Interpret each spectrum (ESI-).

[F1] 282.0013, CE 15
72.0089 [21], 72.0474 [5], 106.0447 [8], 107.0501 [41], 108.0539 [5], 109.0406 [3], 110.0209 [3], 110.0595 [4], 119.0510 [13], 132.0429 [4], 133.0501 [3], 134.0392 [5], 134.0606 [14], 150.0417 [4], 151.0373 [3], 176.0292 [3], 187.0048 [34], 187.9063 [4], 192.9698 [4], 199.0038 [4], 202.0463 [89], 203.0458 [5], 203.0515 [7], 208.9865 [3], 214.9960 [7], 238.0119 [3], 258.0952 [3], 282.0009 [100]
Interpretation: Neutral losses: SO3 to 202.0463. Formula candidates: C10H8N3O3S2-, score 0.61. If right, neutral C10H9N3O3S2, [M-H]-. Assuming C10H8N3O3S2-: peaks explained: 214.9960 C7H7N2O2S2-, 203.0458 C10H7N2O3-, 202.0463 C10H8N3S-, 134.0606 C8H8NO-, 119.0510 C8H7O-, 107.0501 C7H7O-, 72.0089 C2H2NO2-. Elutes at 78 s.

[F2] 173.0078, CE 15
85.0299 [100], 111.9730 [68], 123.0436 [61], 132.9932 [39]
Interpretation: Tentative composition C6H5O6-. Much of the strong signal is not assigned to this ion. Elutes at 70 s.

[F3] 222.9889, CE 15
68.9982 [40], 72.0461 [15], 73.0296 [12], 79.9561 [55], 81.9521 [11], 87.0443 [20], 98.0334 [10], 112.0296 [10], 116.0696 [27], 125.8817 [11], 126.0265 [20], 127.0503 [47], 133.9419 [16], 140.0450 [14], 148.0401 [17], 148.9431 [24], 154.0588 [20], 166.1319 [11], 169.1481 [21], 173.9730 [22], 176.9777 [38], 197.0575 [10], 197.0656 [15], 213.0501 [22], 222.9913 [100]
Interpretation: No confident match or formula. Elutes at 80 s.

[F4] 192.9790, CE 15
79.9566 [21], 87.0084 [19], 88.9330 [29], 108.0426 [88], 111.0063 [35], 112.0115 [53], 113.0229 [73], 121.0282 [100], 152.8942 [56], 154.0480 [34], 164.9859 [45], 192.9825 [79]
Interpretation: Neutral losses: SO3 to 113.0229. Elutes at 84 s.

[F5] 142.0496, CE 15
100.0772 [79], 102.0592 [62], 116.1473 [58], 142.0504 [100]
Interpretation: Tentative composition C6H8NO3-. A better scan would help confirm this. Much of the strong signal is not assigned to this ion. Elutes at 97 s.

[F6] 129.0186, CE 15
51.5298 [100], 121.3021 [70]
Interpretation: The ion is C5H5O4-. A better scan would help confirm this. Much of the strong signal is not assigned to this ion. Elutes at 65 s.

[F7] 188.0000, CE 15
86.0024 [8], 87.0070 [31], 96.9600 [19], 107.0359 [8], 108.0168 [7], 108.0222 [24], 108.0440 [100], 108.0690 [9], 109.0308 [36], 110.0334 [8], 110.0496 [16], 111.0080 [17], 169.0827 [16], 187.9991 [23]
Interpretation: Neutral losses: SO3 to 108.0440. Elutes at 88 s.

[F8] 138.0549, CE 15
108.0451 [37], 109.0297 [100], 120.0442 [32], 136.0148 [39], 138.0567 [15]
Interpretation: Ion C7H8NO2-, likely [M-H]- of C7H9NO2; structure open. A better scan would help confirm this. Elutes at 97 s.
Assigned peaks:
  108.0451 = C6H6NO- (loss of CH2O)
  109.0297 = C6H5O2- (loss of CH3N)
  120.0442 = C7H6NO- (loss of H2O)
  138.0567 = precursor
Candidates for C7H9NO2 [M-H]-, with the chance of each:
  3,5-dimethyl-3H-pyridine-2,6-dione, CC1=CC(C)C(=O)NC1=O, p=7%
  2-[(1R)-1-hydroxyethyl]-3H-pyridin-4-one, CC(O)C1=NC=CC(=O)C1, p=4%
  C1=CC2(C=CN1)OCCO2 (in silico), p=3%
  something else, p=86%

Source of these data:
Instrument: Waters SYNAPT G2-S
